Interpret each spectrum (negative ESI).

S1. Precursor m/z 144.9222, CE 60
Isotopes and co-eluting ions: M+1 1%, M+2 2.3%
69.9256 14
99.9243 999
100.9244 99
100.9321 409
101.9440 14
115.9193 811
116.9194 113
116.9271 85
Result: Reads as inorganic or metal-containing ion. Confidence 0.80. Elutes at 11.2 min.

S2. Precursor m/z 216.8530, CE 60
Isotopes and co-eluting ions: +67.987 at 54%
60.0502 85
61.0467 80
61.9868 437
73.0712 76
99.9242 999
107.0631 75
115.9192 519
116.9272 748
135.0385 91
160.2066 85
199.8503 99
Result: Reads as inorganic or metal-containing ion. Confidence 0.80. Elutes at 11.3 min.

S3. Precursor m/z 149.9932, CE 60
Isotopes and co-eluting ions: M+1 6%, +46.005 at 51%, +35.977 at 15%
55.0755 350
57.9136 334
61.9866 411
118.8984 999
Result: Reads as inorganic or metal-containing ion. Confidence 0.65. Elutes at 11.2 min.

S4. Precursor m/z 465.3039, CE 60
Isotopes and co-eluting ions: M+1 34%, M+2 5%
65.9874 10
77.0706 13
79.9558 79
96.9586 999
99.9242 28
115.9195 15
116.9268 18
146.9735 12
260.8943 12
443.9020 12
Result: Ion formula probably C27H45O4S-. Elutes at 11.1 min.

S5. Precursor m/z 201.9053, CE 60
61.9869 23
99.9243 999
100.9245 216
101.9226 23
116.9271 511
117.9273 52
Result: Reads as inorganic or metal-containing ion. Confidence 0.80. Elutes at 11.4 min.

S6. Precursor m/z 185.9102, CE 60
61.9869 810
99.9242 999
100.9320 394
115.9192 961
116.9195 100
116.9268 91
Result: Reads as inorganic or metal-containing ion. Confidence 0.80. Elutes at 11.2 min.

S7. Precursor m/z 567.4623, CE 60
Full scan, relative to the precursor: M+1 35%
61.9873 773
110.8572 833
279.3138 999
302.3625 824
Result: Ion formula probably C34H63O6-. This scan alone may not settle the call. Some main peaks are unassigned, so the spectrum may be mixed. Elutes at 11.3 min.

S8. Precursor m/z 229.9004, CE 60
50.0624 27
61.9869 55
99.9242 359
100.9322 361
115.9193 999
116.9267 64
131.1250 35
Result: Reads as inorganic or metal-containing ion. Confidence 0.80. Elutes at 11.3 min.

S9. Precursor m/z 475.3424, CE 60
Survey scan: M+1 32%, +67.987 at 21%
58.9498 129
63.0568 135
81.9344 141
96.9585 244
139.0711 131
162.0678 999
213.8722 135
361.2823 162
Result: Ion formula probably C29H47O5-. Some main peaks are unassigned, so the spectrum may be mixed. Elutes at 11.0 min.

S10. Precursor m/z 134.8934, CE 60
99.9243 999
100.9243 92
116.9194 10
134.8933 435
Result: Reads as inorganic or metal-containing ion. Confidence 0.80. Elutes at 11.1 min.

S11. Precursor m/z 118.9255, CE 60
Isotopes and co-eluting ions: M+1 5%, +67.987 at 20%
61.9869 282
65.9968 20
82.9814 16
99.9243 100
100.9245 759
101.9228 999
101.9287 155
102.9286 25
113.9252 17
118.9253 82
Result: Reads as inorganic or metal-containing ion. Confidence 0.80. Elutes at 11.3 min.

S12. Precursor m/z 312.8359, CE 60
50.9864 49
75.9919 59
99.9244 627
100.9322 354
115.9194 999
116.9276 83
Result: Reads as inorganic or metal-containing ion. Confidence 0.80. Elutes at 11.5 min.

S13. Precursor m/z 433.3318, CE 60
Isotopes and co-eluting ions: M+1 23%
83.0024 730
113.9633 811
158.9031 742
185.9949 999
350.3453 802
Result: Ion formula probably C27H45O4-. This scan alone may not settle the call. Some main peaks are unassigned, so the spectrum may be mixed. Elutes at 11.1 min.

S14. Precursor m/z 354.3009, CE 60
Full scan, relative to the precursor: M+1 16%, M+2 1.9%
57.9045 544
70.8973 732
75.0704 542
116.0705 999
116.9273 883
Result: Composition C21H40NO3-; not identified further. This scan alone may not settle the call. Some main peaks are unassigned, so the spectrum may be mixed. Elutes at 11.1 min.

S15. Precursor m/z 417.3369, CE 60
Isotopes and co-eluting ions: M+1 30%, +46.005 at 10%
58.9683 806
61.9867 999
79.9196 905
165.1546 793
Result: Ion formula probably C27H45O3-. Some main peaks are unassigned, so the spectrum may be mixed. Elutes at 11.1 min.

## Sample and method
Organism or sample type: Rattus norvegicus
Acquired on: Thermo Q Exactive Orbitrap
Preparation in this study: Feces (100 mg) extracted with 75% methanol, sonicated, centrifuged and filtered; reversed-phase UPLC HSS T3 column, Thermo Q Exactive Orbitrap.
Material: feces
Time: 2 weeks
Dose: 100 mg/kg body weight
Health: CCl4-induced liver fibrosis
Sample metadata: treatment: 40% CCl4 + corn oil(Two times each week)
Title: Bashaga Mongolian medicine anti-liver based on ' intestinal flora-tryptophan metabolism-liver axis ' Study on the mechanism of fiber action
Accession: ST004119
